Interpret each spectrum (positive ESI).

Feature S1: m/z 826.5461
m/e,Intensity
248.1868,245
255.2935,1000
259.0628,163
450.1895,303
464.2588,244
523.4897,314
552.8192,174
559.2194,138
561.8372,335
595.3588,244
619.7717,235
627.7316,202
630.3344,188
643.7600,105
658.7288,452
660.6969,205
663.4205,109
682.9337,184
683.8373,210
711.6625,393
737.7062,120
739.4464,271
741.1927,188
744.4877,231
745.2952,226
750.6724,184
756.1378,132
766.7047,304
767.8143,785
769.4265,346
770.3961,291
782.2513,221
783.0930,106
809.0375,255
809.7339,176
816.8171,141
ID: Tentative composition C41H81NO13P+. This ion alone may not settle the call. RT = 892 s

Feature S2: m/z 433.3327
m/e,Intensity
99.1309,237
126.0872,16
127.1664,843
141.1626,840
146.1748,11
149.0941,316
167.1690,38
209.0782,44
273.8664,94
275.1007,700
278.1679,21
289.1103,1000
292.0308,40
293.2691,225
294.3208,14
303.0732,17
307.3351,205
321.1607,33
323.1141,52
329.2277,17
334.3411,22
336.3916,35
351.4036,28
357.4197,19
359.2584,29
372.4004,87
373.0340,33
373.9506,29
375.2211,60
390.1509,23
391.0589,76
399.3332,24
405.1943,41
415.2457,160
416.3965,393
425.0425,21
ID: Tentative composition C27H45O4+. This scan alone may not settle the call. Much of the strong signal is not assigned to this ion. RT = 895 s

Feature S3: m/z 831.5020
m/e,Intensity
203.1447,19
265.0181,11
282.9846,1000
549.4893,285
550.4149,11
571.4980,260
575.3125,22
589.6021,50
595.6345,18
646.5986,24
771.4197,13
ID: Tentative composition C41H77NaO13P+. RT = 890 s

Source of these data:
Sample origin: Homo sapiens
Acquired on: LTQ Orbitrap Velos
Sample: treatment: viral protein NSP9 plasmid; time: 48 h; material: cells; strain: HEK293T
Study: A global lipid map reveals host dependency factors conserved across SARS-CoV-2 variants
